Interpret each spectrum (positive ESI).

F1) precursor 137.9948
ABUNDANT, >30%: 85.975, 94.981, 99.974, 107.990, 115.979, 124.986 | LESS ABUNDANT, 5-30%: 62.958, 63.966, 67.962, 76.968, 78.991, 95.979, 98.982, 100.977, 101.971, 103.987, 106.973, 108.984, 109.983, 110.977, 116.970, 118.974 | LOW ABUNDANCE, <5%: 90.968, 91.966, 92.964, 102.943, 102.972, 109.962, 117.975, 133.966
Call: Reads as inorganic or metal-containing ion. Confidence 0.80. Eluted at 0.2 min.

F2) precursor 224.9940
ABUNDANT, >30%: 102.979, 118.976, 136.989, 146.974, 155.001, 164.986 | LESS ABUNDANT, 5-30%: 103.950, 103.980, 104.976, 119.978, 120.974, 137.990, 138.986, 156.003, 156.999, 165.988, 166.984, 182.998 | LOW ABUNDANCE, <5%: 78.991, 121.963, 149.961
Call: Reads as inorganic or metal-containing ion. Confidence 0.80. Eluted at 0.2 min.

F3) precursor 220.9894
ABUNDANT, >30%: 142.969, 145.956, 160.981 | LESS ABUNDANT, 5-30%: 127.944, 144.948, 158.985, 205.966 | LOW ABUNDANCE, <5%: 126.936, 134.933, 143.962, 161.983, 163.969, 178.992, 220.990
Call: Reads as inorganic or metal-containing ion. Confidence 0.80. Eluted at 0.4 min.

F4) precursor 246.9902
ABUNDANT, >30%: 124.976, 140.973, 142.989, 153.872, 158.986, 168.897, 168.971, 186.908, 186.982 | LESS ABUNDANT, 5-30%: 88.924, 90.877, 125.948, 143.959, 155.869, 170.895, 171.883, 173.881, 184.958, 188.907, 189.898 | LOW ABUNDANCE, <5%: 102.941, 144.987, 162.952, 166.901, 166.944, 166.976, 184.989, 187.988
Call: Reads as inorganic or metal-containing ion. Confidence 0.80. Eluted at 0.6 min.

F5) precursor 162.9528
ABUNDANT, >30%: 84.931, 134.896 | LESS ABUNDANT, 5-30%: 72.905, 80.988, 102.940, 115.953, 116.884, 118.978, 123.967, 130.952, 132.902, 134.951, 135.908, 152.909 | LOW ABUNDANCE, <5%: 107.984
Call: Reads as inorganic or metal-containing ion. Confidence 0.80. Eluted at 0.6 min.

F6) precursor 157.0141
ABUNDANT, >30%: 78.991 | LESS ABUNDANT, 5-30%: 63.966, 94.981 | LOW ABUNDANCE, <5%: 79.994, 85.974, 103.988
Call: Reads as inorganic or metal-containing ion. Confidence 0.80. Eluted at 0.9 min.

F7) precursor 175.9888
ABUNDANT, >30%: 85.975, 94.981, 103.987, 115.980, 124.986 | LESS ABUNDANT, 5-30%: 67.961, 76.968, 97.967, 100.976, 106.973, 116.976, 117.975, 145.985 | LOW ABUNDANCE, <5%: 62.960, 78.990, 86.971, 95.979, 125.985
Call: Reads as inorganic or metal-containing ion. Confidence 0.80. Eluted at 1.1 min.

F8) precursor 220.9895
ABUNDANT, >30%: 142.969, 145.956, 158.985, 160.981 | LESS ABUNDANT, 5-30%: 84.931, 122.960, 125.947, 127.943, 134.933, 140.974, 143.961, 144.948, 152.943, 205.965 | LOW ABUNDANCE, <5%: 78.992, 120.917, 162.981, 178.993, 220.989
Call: Reads as inorganic or metal-containing ion. Confidence 0.80. Eluted at 1.1 min.

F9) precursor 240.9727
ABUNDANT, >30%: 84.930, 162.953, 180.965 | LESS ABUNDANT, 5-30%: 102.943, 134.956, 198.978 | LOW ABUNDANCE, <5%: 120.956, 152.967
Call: Reads as inorganic or metal-containing ion. Confidence 0.80. Eluted at 1.2 min.

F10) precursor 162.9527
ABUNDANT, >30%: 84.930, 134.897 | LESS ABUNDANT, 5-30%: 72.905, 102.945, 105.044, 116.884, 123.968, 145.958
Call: Reads as inorganic or metal-containing ion. Confidence 0.80. Eluted at 1.3 min.

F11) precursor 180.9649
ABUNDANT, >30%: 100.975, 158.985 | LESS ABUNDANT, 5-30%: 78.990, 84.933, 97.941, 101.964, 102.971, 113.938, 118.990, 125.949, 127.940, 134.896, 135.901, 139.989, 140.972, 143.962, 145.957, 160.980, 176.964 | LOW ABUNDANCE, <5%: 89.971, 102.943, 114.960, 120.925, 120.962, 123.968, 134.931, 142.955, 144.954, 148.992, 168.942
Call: Reads as inorganic or metal-containing ion. Confidence 0.80. Eluted at 1.3 min.

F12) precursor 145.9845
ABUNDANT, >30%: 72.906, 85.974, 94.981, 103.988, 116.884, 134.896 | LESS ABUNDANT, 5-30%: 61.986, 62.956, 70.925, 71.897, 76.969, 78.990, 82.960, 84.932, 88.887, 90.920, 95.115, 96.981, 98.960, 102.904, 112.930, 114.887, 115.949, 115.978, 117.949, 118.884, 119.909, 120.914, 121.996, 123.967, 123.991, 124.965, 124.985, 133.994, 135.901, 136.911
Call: Reads as inorganic or metal-containing ion. Confidence 0.80. Eluted at 1.5 min.

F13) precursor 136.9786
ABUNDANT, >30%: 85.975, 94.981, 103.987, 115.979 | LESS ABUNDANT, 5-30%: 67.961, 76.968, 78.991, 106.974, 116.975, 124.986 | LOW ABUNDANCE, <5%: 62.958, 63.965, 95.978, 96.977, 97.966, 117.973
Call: Reads as inorganic or metal-containing ion. Confidence 0.80. Eluted at 1.6 min.

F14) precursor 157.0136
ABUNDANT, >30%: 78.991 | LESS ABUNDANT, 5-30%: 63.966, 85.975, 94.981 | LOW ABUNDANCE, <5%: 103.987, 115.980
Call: Reads as inorganic or metal-containing ion. Confidence 0.80. Eluted at 1.6 min.

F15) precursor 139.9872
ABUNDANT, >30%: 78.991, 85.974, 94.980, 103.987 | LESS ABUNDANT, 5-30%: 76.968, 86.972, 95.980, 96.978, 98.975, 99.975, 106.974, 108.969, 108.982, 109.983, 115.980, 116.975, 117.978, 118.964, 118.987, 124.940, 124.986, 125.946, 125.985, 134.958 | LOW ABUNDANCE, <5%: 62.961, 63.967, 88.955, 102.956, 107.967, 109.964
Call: Reads as inorganic or metal-containing ion. Confidence 0.80. Eluted at 1.6 min.

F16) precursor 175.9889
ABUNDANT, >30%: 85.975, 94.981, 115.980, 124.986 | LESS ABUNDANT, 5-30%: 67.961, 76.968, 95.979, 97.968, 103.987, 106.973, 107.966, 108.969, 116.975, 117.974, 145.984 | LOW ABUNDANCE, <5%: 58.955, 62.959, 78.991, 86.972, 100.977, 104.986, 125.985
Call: Reads as inorganic or metal-containing ion. Confidence 0.80. Eluted at 1.7 min.

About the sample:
Organism: Cyanobacteria
MS platform: maXis
Study design: Cyanobacteria crude extracts and solid-phase extraction (SPE) fractions were analysed by LC-MS/MS for molecular networking. The runs include extracts, fractions, pooled QC and methanol blanks, with no designed comparison between conditions.
Method: C18 reversed phase, ESI, maXis Q-TOF
Study: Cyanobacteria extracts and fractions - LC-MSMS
